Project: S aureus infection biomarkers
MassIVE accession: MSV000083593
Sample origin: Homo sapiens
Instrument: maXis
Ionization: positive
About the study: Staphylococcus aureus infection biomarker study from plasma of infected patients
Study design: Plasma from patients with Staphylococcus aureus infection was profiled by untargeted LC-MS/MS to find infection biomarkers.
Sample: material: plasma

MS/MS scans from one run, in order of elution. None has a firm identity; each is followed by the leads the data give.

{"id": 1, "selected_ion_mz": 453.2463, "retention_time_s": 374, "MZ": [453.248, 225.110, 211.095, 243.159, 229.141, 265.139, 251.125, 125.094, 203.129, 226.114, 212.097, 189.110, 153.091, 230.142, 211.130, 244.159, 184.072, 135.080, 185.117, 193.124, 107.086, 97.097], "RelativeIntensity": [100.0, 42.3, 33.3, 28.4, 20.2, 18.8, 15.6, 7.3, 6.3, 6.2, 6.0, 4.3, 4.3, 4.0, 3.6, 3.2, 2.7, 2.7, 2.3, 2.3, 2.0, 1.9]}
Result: C22H38NaO8+; most likely C22H38O8 as [M+Na]+. No structure assigned. This ion alone may not settle the call. Estimated probability 0.84.
Annotated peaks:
107.086 = C8H11+
135.080 = C9H11O+
153.091 = C9H13O2+
185.117 = C10H17O3+
189.110 = C9H17O4+
211.095 = C11H15O4+
243.159 = C13H23O4+

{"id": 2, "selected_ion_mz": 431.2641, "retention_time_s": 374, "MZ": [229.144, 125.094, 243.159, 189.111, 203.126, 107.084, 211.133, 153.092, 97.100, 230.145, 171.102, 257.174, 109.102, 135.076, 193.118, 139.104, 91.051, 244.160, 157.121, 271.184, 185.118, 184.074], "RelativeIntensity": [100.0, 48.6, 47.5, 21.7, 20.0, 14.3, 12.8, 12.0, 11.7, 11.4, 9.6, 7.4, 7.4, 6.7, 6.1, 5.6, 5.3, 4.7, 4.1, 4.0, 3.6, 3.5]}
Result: C22H39O8+; most likely C22H38O8 as [M+H]+. No structure assigned. This scan alone may not settle the call. Estimated probability 0.81.
Chance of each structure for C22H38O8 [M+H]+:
CC(C)(COC(=O)CCCCCCCC(=O)O)COC(=O)CCCCCCC(=O)O (in silico): 0.15
none of these: 0.85
Annotated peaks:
97.100 = C7H13+
107.084 = C8H11+
109.102 = C8H13+
125.094 = C8H13O+
153.092 = C9H13O2+
157.121 = C9H17O2+
171.102 = C9H15O3+
189.111 = C9H17O4+
203.126 = C10H19O4+
211.133 = C12H19O3+
229.144 = C12H21O4+
243.159 = C13H23O4+
257.174 = C14H25O4+

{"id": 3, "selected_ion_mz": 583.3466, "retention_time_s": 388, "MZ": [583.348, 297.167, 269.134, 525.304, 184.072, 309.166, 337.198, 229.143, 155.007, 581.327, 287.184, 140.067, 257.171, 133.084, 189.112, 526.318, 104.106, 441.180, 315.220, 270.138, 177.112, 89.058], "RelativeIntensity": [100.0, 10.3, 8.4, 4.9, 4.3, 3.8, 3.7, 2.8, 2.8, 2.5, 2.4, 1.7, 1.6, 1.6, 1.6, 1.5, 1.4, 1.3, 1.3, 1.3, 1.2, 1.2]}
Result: Small ions: 104.106 C5H14NO+, 89.058 C4H9O2+. No formula scored well. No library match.

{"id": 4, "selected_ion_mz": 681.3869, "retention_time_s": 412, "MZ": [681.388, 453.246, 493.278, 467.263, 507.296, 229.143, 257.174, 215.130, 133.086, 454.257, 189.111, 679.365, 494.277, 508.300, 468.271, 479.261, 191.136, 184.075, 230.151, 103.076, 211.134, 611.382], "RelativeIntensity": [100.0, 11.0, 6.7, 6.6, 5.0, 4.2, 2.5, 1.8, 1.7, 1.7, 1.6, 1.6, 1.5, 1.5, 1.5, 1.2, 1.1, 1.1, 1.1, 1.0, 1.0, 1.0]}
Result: No formula scored well. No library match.

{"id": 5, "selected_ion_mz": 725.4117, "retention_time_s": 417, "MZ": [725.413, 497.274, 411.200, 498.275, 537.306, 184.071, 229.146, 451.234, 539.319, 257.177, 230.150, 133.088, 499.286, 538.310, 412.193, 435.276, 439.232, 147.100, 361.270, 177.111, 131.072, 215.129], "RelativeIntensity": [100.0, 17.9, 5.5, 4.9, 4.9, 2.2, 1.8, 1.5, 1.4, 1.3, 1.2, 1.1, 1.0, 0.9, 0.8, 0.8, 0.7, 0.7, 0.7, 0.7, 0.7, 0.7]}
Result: No formula scored well. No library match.

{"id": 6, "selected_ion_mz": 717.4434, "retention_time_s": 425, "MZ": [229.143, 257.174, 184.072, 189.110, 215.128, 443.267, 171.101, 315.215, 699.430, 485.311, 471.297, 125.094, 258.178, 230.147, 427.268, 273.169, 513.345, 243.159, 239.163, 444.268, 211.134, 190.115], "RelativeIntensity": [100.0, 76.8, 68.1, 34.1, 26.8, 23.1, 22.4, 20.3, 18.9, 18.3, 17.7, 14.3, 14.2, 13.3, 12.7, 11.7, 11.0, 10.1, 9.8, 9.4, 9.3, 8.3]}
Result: Mass differences fit H2O to 699.430. Formula candidates: C38H61N4O9+ (score 0.11, explains 100%); C39H67NaO8P+ (score 0.08, explains 100%). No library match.

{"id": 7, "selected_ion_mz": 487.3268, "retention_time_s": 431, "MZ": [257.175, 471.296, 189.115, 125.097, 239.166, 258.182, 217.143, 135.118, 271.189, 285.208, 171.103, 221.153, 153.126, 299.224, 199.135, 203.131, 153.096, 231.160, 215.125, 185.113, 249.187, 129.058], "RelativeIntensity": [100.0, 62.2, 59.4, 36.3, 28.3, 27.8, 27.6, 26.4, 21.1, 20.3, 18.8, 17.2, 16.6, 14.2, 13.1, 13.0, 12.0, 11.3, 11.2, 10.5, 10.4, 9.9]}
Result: Ion formula probably C26H47O8+. This ion alone may not settle the call. Estimated probability 0.79.
Annotated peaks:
153.126 = C10H17O+
215.125 = C11H19O4+
217.143 = C11H21O4+
221.153 = C14H21O2+
231.160 = C12H23O4+
257.175 = C14H25O4+
271.189 = C15H27O4+
471.296 = C25H43O8+ (loss of CH4)

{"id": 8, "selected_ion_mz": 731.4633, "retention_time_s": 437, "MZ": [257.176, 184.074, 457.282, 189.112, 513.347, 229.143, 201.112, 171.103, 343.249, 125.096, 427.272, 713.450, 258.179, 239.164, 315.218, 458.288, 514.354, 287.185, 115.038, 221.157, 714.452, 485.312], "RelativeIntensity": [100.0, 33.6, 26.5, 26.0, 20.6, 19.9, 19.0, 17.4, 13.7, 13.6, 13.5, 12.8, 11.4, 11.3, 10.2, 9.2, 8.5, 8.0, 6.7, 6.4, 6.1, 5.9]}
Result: Mass differences fit H2O to 713.450. Formula candidates: C44H63N2O7+ (score 0.15, explains 97%). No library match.

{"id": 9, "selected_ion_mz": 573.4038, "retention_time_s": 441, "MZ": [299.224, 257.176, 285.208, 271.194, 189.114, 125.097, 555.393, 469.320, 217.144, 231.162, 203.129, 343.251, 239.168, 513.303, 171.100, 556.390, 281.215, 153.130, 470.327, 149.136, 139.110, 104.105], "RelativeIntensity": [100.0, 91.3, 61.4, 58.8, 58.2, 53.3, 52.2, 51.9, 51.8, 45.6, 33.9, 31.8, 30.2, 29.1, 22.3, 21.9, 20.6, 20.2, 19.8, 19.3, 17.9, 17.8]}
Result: Mass differences fit H2O to 555.393. Small ions: 104.105 C5H14NO+. No formula scored well. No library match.

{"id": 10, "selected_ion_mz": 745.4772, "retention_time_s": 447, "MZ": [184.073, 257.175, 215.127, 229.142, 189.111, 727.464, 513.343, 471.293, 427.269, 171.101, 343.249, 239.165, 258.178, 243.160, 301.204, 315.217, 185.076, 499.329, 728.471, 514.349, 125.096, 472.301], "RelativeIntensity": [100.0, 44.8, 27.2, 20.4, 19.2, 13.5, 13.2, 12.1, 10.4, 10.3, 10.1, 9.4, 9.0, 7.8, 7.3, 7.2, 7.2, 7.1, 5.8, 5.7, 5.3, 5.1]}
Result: Mass differences fit H2O to 727.464. Formula candidates: C38H70N2O10P+ (score 0.21, explains 100%); C45H65N2O7+ (score 0.14, explains 100%). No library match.

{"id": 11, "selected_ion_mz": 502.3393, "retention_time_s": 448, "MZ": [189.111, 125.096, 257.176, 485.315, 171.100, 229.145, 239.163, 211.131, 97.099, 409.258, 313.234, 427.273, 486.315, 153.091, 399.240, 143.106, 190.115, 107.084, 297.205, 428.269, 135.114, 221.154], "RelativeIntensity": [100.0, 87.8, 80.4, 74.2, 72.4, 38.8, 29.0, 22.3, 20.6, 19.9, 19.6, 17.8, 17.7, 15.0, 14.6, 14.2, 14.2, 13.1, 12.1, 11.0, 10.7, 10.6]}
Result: Small ions: 97.099 C7H13+. Formula candidates: C32H44N3O2+ (score 0.31, explains 97%). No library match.

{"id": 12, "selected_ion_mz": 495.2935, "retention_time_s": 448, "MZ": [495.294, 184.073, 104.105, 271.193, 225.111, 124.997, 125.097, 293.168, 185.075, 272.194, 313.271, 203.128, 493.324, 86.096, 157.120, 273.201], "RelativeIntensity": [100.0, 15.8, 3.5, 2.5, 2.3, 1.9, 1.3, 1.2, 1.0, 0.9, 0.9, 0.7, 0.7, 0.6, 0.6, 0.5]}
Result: Small ions: 125.097 C8H13O+, 104.105 C5H14NO+. No formula scored well. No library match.

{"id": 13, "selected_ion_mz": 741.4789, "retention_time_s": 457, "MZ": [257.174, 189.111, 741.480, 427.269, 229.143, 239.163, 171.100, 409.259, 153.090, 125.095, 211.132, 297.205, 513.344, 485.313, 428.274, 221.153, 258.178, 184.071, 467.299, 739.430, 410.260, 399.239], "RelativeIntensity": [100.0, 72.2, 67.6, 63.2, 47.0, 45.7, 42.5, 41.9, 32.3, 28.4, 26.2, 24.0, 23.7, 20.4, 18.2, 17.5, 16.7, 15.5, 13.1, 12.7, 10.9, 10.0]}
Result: Formula candidates: C40H69O12+ (score 0.24, explains 93%). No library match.

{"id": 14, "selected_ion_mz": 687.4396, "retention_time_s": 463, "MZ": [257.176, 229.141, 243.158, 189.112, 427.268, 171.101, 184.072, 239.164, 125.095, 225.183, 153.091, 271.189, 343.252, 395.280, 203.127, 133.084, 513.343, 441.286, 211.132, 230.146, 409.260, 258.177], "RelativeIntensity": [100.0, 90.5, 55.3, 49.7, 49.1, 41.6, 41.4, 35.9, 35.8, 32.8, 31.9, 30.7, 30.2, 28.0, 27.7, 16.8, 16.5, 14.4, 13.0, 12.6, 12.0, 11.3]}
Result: No formula scored well. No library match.

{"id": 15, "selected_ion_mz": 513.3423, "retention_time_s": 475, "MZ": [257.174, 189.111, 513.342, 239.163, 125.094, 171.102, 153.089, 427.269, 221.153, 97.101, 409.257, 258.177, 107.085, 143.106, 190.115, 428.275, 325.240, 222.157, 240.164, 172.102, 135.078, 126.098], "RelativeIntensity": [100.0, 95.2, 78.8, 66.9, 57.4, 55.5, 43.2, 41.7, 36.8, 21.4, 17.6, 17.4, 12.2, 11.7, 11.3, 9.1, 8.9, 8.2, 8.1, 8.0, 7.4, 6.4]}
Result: Ion formula probably C28H49O8+. Estimated probability 0.90.
Annotated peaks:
97.101 = C7H13+
107.085 = C8H11+
125.094 = C8H13O+
135.078 = C9H11O+
143.106 = C8H15O2+
153.089 = C9H13O2+
171.102 = C9H15O3+
189.111 = C9H17O4+
221.153 = C14H21O2+
239.163 = C14H23O3+
257.174 = C14H25O4+
409.257 = C23H37O6+
427.269 = C23H39O7+ (loss of C5H10O)
513.342 = precursor

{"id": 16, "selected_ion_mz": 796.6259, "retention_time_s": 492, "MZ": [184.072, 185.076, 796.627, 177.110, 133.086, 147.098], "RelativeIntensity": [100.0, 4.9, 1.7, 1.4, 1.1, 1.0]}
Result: A weak lead: PC O-38:4, C46H86NO7P, [M+H]+. Estimated probability 0.53.

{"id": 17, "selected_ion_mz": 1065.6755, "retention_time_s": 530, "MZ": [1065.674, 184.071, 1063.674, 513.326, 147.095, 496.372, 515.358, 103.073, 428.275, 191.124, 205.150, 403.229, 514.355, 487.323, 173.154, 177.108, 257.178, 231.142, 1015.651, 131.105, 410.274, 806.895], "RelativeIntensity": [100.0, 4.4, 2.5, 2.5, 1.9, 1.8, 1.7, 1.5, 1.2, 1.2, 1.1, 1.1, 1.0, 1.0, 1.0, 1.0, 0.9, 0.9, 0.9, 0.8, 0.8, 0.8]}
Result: Small ions: 173.154 C10H21O2+. No formula scored well. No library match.

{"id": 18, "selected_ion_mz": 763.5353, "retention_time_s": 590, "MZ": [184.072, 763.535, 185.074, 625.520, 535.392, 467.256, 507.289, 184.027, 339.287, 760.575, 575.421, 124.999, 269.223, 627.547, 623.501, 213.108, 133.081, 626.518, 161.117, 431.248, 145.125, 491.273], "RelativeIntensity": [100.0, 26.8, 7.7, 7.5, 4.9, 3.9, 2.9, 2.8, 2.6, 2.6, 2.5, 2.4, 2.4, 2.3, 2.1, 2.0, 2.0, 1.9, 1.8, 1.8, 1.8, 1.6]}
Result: Likely the lipid SM 38:7;O3 (C43H75N2O7P, [M+H]+). Estimated probability 0.74.

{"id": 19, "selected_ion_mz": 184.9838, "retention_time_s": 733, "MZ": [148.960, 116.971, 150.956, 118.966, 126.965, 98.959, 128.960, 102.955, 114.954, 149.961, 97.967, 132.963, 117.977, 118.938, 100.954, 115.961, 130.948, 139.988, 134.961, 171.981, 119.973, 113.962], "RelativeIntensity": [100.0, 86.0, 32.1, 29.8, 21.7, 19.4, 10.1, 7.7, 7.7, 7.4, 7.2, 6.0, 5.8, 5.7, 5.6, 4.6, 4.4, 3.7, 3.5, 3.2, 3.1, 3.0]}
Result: Reads as inorganic or metal-containing ion. Estimated probability 0.80.

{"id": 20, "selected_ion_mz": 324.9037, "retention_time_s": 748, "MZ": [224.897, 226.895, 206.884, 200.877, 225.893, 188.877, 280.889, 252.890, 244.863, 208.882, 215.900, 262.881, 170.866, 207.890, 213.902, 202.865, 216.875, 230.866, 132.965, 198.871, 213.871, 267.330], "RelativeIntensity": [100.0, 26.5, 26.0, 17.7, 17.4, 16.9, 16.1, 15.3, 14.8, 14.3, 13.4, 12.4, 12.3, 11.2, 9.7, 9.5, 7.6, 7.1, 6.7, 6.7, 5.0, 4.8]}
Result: Reads as inorganic or metal-containing ion. Estimated probability 0.80.
